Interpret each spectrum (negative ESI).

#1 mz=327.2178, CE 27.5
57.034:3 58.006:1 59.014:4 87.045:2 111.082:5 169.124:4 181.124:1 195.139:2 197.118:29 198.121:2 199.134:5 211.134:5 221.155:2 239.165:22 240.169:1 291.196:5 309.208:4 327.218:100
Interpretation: C18H31O5-; most likely C18H32O5 as [M-H]-. No structure assigned.
Assigned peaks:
57.034 = C3H5O-
59.014 = C2H3O2-
87.045 = C4H7O2-
111.082 = C7H11O-
169.124 = C10H17O2-
181.124 = C11H17O2-
195.139 = C12H19O2-
197.118 = C11H17O3-
199.134 = C11H19O3-
211.134 = C12H19O3-
221.155 = C14H21O2-
239.165 = C14H23O3- (loss of C4H8O2)
291.196 = C18H27O3- (loss of 2 H2O)
309.208 = C18H29O4- (loss of H2O)
327.218 = precursor

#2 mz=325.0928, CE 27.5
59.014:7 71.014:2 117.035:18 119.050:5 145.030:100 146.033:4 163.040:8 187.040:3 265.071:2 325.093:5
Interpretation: [M-H]- of C15H18O8; a weak lead is O=C(C=Cc1ccc(O)cc1)OC1C(O)OC(CO)C(O)C1O or something close to it.
Chance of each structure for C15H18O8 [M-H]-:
O=C(C=Cc1ccc(O)cc1)OC1C(O)OC(CO)C(O)C1O, p=22%
O=C(C=Cc1ccc(O)cc1)OC1C(CO)OC(O)C(O)C1O, p=3%
none of these, p=75%
Assigned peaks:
59.014 = C2H3O2-
117.035 = C8H5O-
119.050 = C8H7O-
145.030 = C9H5O2-
163.040 = C9H7O3-
325.093 = precursor

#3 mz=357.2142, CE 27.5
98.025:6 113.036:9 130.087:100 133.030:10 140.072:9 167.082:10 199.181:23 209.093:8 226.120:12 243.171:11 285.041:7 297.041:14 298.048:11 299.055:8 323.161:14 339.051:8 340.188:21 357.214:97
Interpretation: C16H29N4O5-; most likely C16H30N4O5 as [M-H]-. No structure assigned.
Chance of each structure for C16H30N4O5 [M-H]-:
Asn-Ile-Ile, CCC(C)C(NC(=O)C(NC(=O)C(N)CC(N)=O)C(C)CC)C(=O)O, p=6%
Asn-Leu-Leu, CC(C)CC(NC(=O)C(CC(C)C)NC(=O)C(N)CC(N)=O)C(=O)O, p=6%
Asn-Ile-Leu, CCC(C)C(NC(=O)C(N)CC(N)=O)C(=O)NC(CC(C)C)C(=O)O, p=5%
none of these, p=83%
Assigned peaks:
98.025 = C4H4NO2-
113.036 = C4H5N2O2-
130.087 = C6H12NO2-
133.030 = C8H5O2-
140.072 = C7H10NO2-
167.082 = C8H11N2O2-
199.181 = C11H23N2O-
209.093 = C10H13N2O3-
226.120 = C10H16N3O3-
243.171 = C12H23N2O3-
340.188 = C16H26N3O5- (loss of NH3)
357.214 = precursor

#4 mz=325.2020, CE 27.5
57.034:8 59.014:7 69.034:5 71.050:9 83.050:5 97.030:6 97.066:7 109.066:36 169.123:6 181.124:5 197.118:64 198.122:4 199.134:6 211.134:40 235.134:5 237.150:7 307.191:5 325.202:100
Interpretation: A weak lead: FA 18:3;O3, C18H30O5, [M-H]-.
Assigned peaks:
57.034 = C3H5O-
59.014 = C2H3O2-
69.034 = C4H5O-
71.050 = C4H7O-
83.050 = C5H7O-
97.030 = C5H5O2-
97.066 = C6H9O-
109.066 = C7H9O-
169.123 = C10H17O2-
181.124 = C11H17O2-
197.118 = C11H17O3-
199.134 = C11H19O3-
211.134 = C12H19O3-
235.134 = C14H19O3- (loss of C4H10O2)
237.150 = C14H21O3- (loss of C4H8O2)
307.191 = C18H27O4- (loss of H2O)
325.202 = precursor

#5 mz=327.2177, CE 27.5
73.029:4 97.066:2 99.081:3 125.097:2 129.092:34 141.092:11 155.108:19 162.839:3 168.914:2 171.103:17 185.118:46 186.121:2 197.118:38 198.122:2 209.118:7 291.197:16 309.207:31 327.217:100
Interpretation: A weak lead: FA 18:2;O3, C18H32O5, [M-H]-.
Assigned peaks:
73.029 = C3H5O2-
97.066 = C6H9O-
99.081 = C6H11O-
125.097 = C8H13O-
129.092 = C7H13O2-
141.092 = C8H13O2-
155.108 = C9H15O2-
171.103 = C9H15O3-
185.118 = C10H17O3-
197.118 = C11H17O3-
209.118 = C12H17O3-
291.197 = C18H27O3- (loss of 2 H2O)
309.207 = C18H29O4- (loss of H2O)
327.217 = precursor

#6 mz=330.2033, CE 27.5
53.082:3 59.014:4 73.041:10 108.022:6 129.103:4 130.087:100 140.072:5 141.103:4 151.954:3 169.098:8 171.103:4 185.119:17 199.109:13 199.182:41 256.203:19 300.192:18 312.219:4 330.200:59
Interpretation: Losses from the precursor: C2H2O3 to 256.203. Ranked ion formulas (unconfirmed): C15H28N3O5- (74% of fragment height). The first would be C15H29N3O5 as [M-H]-. If C15H28N3O5-: fragment formulas: 256.203 C13H26N3O2-, 199.182 C11H23N2O-, 199.109 C9H15N2O3-, 185.119 C10H17O3-, 171.103 C9H15O3-, 169.098 C8H13N2O2-, 140.072 C7H10NO2-, 130.087 C6H12NO2-, 73.041 C2H5N2O-, 59.014 C2H3O2-. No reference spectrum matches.

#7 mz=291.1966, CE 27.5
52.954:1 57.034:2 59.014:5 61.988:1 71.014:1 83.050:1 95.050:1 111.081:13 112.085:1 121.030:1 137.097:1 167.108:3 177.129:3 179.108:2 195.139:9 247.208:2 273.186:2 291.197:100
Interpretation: C18H27O3-; most likely C18H28O3 as [M-H]-. No structure assigned.
Assigned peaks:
57.034 = C3H5O-
59.014 = C2H3O2-
71.014 = C3H3O2-
83.050 = C5H7O-
95.050 = C6H7O-
111.081 = C7H11O-
121.030 = C7H5O2-
137.097 = C9H13O-
167.108 = C10H15O2-
177.129 = C12H17O-
179.108 = C11H15O2-
195.139 = C12H19O2- (loss of C6H8O)
247.208 = C17H27O- (loss of CO2)
273.186 = C18H25O2- (loss of H2O)
291.197 = precursor

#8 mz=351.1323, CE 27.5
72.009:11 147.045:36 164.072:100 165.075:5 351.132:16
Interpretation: Small ions: 72.009 C2H2NO2-. Ranked ion formulas (unconfirmed): C18H18F3N2O2- (85% of fragment height). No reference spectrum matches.

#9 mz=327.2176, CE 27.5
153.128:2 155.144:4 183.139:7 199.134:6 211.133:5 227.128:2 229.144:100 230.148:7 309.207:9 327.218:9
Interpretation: C18H31O5-; most likely C18H32O5 as [M-H]-. No structure assigned.
Assigned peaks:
155.144 = C10H19O-
183.139 = C11H19O2-
199.134 = C11H19O3-
229.144 = C12H21O4- (loss of C6H10O)
309.207 = C18H29O4- (loss of H2O)
327.218 = precursor

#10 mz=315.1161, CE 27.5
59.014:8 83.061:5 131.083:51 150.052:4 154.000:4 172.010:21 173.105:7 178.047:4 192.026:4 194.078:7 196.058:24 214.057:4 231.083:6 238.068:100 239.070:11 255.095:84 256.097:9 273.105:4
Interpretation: Losses from the precursor: C2H4O2 to 255.095. Small ions: 131.083 C5H11N2O2-, 83.061 C4H7N2-, 59.014 C2H3O2-. Formula: undetermined. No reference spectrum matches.

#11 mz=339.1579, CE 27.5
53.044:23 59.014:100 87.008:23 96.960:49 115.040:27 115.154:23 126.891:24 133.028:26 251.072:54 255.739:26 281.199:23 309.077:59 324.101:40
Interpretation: Small ions: 115.040 C5H7O3-, 87.008 C3H3O3-, 59.014 C2H3O2-. Formula: undetermined. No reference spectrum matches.

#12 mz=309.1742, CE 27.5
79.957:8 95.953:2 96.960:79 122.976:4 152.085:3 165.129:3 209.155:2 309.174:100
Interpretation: [M-H]- of C14H30O5S; probably C12-ae1s (tentative), CCCCCCCCCCCCOCCOS(=O)(=O)O or a near isomer.
Chance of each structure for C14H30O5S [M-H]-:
C12-ae1s (tentative), CCCCCCCCCCCCOCCOS(=O)(=O)O, p=80%
none of these, p=20%
Assigned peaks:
96.960 = HO4S-
122.976 = C2H3O4S-
165.129 = C11H17O-
309.174 = precursor

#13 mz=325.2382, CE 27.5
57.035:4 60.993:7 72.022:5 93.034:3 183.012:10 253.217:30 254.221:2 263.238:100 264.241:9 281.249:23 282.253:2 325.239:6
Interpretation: A weak lead: FA 19:2;O2, C19H34O4, [M-H]-.
Assigned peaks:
57.035 = C3H5O-
60.993 = CHO3-
253.217 = C16H29O2- (loss of C3H4O2)
263.238 = C18H31O- (loss of CH2O3)
281.249 = C18H33O2- (loss of CO2)
325.239 = precursor

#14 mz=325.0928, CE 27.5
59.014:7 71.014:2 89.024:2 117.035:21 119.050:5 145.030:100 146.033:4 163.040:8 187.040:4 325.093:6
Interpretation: [M-H]- of C15H18O8; a weak lead is O=C(C=Cc1ccc(O)cc1)OC1C(O)OC(CO)C(O)C1O or something close to it.
Chance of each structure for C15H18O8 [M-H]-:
O=C(C=Cc1ccc(O)cc1)OC1C(O)OC(CO)C(O)C1O, p=22%
O=C(C=Cc1ccc(O)cc1)OC1C(CO)OC(O)C(O)C1O, p=3%
none of these, p=75%
Assigned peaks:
59.014 = C2H3O2-
117.035 = C8H5O-
119.050 = C8H7O-
145.030 = C9H5O2-
163.040 = C9H7O3-
187.040 = C11H7O3-
325.093 = precursor

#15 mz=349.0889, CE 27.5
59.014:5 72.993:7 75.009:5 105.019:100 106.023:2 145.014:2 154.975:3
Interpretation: Small ions: 105.019 C3H5O4-, 75.009 C2H3O3-, 72.993 C2HO3-, 59.014 C2H3O2-. Formula: undetermined. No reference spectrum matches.

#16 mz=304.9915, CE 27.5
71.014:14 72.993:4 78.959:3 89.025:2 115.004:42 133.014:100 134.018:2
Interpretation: Ranked ion formulas (unconfirmed): C6H10O12P- (88% of fragment height). The first would be C6H11O12P as [M-H]-. If C6H10O12P-: assigned ions: 133.014 C4H5O5-, 115.004 C4H3O4-, 72.993 C2HO3-, 71.014 C3H3O2-. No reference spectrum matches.

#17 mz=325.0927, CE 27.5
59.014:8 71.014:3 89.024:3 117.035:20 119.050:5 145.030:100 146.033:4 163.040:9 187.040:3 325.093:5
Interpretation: [M-H]- of C15H18O8; a weak lead is O=C(C=Cc1ccc(O)cc1)OC1C(O)OC(CO)C(O)C1O or something close to it. Class: Cinnamic acids and derivatives.
Chance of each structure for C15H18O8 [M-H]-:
O=C(C=Cc1ccc(O)cc1)OC1C(O)OC(CO)C(O)C1O, p=22%
O=C(C=Cc1ccc(O)cc1)OC1C(CO)OC(O)C(O)C1O, p=3%
none of these, p=75%
Assigned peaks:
59.014 = C2H3O2-
117.035 = C8H5O-
119.050 = C8H7O-
145.030 = C9H5O2-
163.040 = C9H7O3-
325.093 = precursor

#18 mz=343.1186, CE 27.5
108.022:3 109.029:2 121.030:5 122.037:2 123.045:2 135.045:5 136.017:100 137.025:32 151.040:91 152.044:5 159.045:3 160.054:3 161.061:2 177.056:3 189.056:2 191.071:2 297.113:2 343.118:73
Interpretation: Tentatively COc1cc(C2OCC3C(c4ccc(O)c(O)c4)OCC23)ccc1O (C19H20O6, [M-H]-).
Chance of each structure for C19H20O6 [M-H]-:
COc1cc(C2OCC3C(c4ccc(O)c(O)c4)OCC23)ccc1O, p=60%
none of these, p=40%
Assigned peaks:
121.030 = C7H5O2-
135.045 = C8H7O2-
136.017 = C7H4O3-•
137.025 = C7H5O3-
151.040 = C8H7O3-
343.118 = precursor

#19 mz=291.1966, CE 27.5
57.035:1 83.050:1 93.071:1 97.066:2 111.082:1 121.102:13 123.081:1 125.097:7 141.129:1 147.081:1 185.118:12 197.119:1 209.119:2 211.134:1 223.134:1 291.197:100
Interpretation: Probably FA 18:4;O, C18H28O3, as [M-H]-.
Assigned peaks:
57.035 = C3H5O-
83.050 = C5H7O-
93.071 = C7H9-
97.066 = C6H9O-
111.082 = C7H11O-
121.102 = C9H13-
123.081 = C8H11O-
125.097 = C8H13O-
141.129 = C9H17O-
147.081 = C10H11O-
185.118 = C10H17O3-
197.119 = C11H17O3- (loss of C7H10)
209.119 = C12H17O3- (loss of C6H10)
211.134 = C12H19O3- (loss of C6H8)
223.134 = C13H19O3- (loss of C5H8)
291.197 = precursor

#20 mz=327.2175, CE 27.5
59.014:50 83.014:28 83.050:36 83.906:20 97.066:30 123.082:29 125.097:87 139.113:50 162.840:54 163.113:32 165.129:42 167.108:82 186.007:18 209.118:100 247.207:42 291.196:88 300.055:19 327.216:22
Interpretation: C18H31O5-; most likely C18H32O5 as [M-H]-. No structure assigned.
Assigned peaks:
59.014 = C2H3O2-
83.014 = C4H3O2-
83.050 = C5H7O-
97.066 = C6H9O-
123.082 = C8H11O-
125.097 = C8H13O-
139.113 = C9H15O-
163.113 = C11H15O-
165.129 = C11H17O-
167.108 = C10H15O2-
247.207 = C17H27O- (loss of CH4O4)
291.196 = C18H27O3- (loss of 2 H2O)
327.216 = precursor

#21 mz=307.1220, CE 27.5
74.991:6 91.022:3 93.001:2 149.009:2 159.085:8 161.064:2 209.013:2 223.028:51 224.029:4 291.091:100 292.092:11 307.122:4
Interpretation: Ranked ion formulas (unconfirmed): C13H23O6S- (82% of fragment height); C16H20ClN2O2- (53% of fragment height). The first would be C13H24O6S as [M-H]-. If C13H23O6S-: fragments: 291.091 C12H19O6S-, 223.028 C7H11O6S-, 159.085 C8H15OS-, 74.991 C2H3OS-. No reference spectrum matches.

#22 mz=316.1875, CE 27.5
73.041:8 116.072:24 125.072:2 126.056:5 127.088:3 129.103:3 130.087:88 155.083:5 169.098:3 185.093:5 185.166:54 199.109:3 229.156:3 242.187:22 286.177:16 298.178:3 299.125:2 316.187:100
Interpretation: [M-H]- of C14H27N3O5; a weak lead is Ser-Val-Leu, CC(C)CC(NC(=O)C(NC(=O)C(N)CO)C(C)C)C(=O)O or something close to it.
Assigned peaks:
73.041 = C2H5N2O-
116.072 = C5H10NO2-
126.056 = C6H8NO2-
130.087 = C6H12NO2-
155.083 = C7H11N2O2-
185.093 = C8H13N2O3-
185.166 = C10H21N2O-
242.187 = C12H24N3O2- (loss of C2H2O3)
286.177 = C13H24N3O4- (loss of CH2O)
316.187 = precursor

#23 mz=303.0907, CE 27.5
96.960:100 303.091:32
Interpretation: C13H19O6S-; most likely C13H20O6S as [M-H]-. No structure assigned.
Assigned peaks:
96.960 = HO4S-
303.091 = precursor

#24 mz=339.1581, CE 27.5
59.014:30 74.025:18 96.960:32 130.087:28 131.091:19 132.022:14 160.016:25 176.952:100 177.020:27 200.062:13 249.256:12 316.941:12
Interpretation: Small ions: 130.087 C6H12NO2-, 74.025 C2H4NO2-, 59.014 C2H3O2-. Possible markers: 74.025 (glycinate). Formula: undetermined. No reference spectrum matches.

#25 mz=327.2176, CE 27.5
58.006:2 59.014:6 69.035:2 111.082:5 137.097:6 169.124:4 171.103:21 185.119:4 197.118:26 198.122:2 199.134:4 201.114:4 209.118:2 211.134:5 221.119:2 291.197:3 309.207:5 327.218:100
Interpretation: C18H31O5-; most likely C18H32O5 as [M-H]-. No structure assigned.
Assigned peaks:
59.014 = C2H3O2-
69.035 = C4H5O-
111.082 = C7H11O-
137.097 = C9H13O-
169.124 = C10H17O2-
171.103 = C9H15O3-
185.119 = C10H17O3-
197.118 = C11H17O3-
199.134 = C11H19O3-
201.114 = C10H17O4-
209.118 = C12H17O3-
211.134 = C12H19O3-
291.197 = C18H27O3- (loss of 2 H2O)
309.207 = C18H29O4- (loss of H2O)
327.218 = precursor

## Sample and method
Species named by the depositors: Pinellia ternata
MS platform: Q Exactive
Project: Reference metabolome of Pinellia ternata, several tissues, redundant spectra removed
